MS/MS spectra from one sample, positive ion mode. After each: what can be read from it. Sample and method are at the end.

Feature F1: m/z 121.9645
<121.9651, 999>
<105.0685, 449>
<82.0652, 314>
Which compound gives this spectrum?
Reads as inorganic or metal-containing ion. This scan alone may not settle the call. Confidence 0.62. RT = 575 s

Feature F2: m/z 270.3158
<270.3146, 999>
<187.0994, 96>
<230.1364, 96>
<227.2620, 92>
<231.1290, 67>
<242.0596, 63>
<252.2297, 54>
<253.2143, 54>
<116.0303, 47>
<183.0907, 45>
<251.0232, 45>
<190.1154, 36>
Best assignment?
Tentative composition C18H40N+. RT = 575 s

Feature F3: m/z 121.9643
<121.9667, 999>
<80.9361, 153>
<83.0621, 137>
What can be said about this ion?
Reads as inorganic or metal-containing ion. This scan alone may not settle the call. Confidence 0.71. RT = 576 s

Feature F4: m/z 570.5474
<570.5468, 999> precursor
<552.5370, 499> C35H70NO3+ (loss of H2O)
<284.2910, 159>
<266.2838, 104> C18H36N+
<534.5270, 98>
<568.3959, 79>
<302.3069, 75>
<553.5441, 73>
<535.5268, 64>
<269.2682, 55>
<554.5381, 55>
<567.5646, 53>
<168.0475, 46>
<503.1861, 44>
<156.1452, 42>
<197.9849, 40>
<343.0144, 40>
<109.1009, 39> C8H13+
Which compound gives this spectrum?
Tentative composition C35H72NO4+. Confidence 0.59. RT = 583 s

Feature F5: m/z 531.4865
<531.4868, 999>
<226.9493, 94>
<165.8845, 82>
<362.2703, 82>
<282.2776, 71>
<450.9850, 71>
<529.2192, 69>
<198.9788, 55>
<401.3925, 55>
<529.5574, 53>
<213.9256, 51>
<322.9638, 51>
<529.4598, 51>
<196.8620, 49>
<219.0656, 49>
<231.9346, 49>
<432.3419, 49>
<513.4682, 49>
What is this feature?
Tentative composition C32H64N2NaO2+. This ion alone may not settle the call. RT = 583 s

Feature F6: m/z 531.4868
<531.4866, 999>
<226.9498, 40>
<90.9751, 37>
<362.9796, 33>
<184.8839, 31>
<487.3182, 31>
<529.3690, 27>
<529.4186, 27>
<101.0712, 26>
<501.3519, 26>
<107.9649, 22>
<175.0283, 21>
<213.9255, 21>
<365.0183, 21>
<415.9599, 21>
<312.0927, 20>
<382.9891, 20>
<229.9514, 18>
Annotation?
The ion is C32H64N2NaO2+. This ion alone may not settle the call. RT = 584 s

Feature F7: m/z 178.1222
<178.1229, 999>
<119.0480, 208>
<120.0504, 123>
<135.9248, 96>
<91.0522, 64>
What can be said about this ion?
The ion is C11H16NO+. RT = 586 s

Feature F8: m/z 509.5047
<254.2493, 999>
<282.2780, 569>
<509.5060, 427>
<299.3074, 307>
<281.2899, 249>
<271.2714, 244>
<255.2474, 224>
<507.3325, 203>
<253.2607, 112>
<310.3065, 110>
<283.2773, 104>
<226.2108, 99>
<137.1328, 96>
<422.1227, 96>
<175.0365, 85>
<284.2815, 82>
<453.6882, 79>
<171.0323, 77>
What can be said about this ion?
Tentative composition C32H65N2O2+. This scan alone may not settle the call. RT = 586 s

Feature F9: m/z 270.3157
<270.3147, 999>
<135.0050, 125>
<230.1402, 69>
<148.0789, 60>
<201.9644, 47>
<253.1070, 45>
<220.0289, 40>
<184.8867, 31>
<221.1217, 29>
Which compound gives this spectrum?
Tentative composition C18H40N+. RT = 586 s

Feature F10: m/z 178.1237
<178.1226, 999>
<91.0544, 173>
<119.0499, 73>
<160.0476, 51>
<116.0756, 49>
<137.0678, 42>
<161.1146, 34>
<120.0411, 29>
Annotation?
The ion is C11H16NO+. This scan alone may not settle the call. RT = 587 s

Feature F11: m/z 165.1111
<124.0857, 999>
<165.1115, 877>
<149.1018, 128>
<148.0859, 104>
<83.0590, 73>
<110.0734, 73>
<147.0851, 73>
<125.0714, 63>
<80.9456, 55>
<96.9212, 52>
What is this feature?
Small ions: 148.0859 C8H10N3+. RT = 590 s

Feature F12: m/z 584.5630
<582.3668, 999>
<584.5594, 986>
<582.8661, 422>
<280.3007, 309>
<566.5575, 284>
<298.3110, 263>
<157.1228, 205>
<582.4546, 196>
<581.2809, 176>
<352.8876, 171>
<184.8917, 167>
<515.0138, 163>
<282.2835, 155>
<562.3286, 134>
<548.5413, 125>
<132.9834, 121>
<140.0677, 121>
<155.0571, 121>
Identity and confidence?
Tentative composition C36H74NO4+. Some main peaks are unassigned, so the spectrum may be mixed. RT = 595 s

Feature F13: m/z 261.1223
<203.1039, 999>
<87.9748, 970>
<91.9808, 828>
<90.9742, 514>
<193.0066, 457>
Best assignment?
Tentative composition C14H17N2O3+. This scan alone may not settle the call. RT = 599 s

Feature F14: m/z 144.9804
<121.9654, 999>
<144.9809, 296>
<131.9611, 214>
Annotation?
Reads as inorganic or metal-containing ion. Confidence 0.80. RT = 599 s

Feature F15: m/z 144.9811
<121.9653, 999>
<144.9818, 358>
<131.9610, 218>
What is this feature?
Reads as inorganic or metal-containing ion. Confidence 0.80. RT = 600 s

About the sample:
Organism: Homo sapiens
MS platform: maXis impact HD
Sample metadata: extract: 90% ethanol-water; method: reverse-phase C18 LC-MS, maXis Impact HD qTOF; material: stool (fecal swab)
Data set: American Gut Phase 1 - Metabolomics
